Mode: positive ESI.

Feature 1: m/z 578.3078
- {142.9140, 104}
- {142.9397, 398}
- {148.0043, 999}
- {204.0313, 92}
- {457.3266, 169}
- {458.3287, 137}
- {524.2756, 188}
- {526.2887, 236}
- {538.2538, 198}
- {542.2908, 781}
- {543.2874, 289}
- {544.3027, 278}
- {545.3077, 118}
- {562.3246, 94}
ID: Best ion formula, uncertain: C29H49NNaO7S+. This scan alone may not settle the call. Estimated probability 0.85. Eluted at 300 s.
Fragment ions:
  142.9397 = C2NaO4S+
  457.3266 = C27H46NaO4+ (loss of C2H3NO3S)

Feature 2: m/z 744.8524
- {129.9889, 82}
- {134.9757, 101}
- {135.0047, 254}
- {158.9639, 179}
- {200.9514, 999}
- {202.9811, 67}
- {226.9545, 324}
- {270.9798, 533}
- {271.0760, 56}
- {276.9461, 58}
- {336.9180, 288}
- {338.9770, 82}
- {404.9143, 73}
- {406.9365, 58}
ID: Reads as salt cluster ion (C9H11N2O22Na9K+). Estimated probability 0.62. Eluted at 674 s.

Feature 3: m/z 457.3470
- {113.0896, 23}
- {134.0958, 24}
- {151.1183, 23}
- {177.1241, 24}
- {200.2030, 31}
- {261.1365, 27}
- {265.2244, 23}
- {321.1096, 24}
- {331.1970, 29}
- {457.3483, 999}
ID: Best ion formula, uncertain: C24H50NaO6+. This ion alone may not settle the call. Eluted at 430 s.

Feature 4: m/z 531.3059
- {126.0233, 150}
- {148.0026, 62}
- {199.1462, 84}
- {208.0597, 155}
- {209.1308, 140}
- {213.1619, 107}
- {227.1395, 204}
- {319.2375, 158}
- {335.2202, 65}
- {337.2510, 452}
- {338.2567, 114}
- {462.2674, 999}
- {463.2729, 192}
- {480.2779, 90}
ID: Best ion formula, uncertain: C26H47N2O7S+. This scan alone may not settle the call. Eluted at 254 s.

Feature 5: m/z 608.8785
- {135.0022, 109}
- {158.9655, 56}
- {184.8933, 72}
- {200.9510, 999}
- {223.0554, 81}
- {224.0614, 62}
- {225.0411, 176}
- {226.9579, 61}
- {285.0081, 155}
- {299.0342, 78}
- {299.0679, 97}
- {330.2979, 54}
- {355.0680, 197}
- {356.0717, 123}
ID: Likely inorganic or metal-containing ion. This scan alone may not settle the call. Estimated probability 0.62. Eluted at 488 s.

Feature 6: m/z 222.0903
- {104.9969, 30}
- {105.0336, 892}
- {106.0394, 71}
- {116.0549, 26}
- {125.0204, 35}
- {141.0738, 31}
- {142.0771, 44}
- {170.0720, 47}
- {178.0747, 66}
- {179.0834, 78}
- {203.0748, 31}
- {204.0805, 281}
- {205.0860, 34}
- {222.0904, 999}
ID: Ion C15H12NO+, likely [M+H]+ of C15H11NO; structure open. This scan alone may not settle the call. Estimated probability 0.81. Eluted at 350 s.
Fragment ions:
  105.0336 = C7H5O+ (loss of C8H7N)
  204.0805 = C15H10N+ (loss of H2O)
  222.0904 = precursor
Possible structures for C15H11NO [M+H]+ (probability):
  2,5-Diphenyloxazole, c1ccc(-c2cnc(-c3ccccc3)o2)cc1, p=0.12
  2-phenacylbenzonitrile, N#Cc1ccccc1CC(=O)c1ccccc1, p=0.04
  3-(2-aminophenyl)-1-phenylprop-2-yn-1-one, Nc1ccccc1C#CC(=O)c1ccccc1, p=0.03
  3-phenylisochromen-1-imine, N=c1oc(-c2ccccc2)cc2ccccc12, p=0.03
  not listed, p=0.78

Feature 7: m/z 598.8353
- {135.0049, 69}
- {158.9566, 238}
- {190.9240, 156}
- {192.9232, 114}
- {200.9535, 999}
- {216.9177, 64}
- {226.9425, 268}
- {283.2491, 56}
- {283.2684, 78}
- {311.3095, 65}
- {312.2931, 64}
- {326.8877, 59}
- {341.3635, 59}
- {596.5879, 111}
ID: Likely inorganic or metal-containing ion. Estimated probability 0.80. Eluted at 548 s.

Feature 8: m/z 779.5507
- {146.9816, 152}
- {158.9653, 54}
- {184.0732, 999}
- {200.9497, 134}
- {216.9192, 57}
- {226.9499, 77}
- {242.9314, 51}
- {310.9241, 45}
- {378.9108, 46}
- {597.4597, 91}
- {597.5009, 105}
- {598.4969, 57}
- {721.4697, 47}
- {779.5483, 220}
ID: Ion C40H80N2O10P+, likely [M+NH4]+ of C40H76NO10P; structure open. Estimated probability 0.76. Eluted at 515 s.
Fragment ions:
  184.0732 = C5H15NO4P+
  598.4969 = C35H69NO4P+ (loss of C5H11NO6)
  779.5483 = precursor

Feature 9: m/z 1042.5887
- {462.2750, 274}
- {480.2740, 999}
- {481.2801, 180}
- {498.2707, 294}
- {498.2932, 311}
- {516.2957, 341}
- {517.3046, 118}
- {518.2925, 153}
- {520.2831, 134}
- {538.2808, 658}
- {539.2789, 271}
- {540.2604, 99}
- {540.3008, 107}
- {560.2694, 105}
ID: Best ion formula, uncertain: C54H92NO14S2+. This ion alone may not settle the call. Estimated probability 0.58. Eluted at 262 s.

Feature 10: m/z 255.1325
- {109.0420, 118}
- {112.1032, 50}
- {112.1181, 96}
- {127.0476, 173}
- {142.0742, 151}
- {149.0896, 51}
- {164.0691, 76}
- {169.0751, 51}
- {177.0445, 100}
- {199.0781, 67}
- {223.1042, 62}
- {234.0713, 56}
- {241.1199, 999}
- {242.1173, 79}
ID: Candidate ion formulas, none certain: C12H19N2O4+ (score 0.10, explains 34%). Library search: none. Eluted at 181 s.

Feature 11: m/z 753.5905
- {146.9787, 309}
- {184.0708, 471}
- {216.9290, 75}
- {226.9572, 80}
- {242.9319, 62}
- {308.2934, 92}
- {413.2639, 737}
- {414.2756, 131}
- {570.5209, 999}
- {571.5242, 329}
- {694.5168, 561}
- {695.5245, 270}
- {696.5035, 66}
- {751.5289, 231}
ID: Likely the lipid SM 36:1;O2 (C41H83N2O6P, [M+Na]+). Eluted at 499 s.

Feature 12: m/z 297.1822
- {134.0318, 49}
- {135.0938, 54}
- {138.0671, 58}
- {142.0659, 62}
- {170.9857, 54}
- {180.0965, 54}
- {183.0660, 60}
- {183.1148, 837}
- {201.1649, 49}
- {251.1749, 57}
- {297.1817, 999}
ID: Candidate ion formulas, none certain: C13H30O5P+ (score 0.12, explains 46%). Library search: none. Eluted at 197 s.

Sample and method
Source given for the study: animalia
MS platform: maXis
Preparation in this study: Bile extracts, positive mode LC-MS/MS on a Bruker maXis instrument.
Material: bile
Method: positive mode LC-MS/MS, maXis
Data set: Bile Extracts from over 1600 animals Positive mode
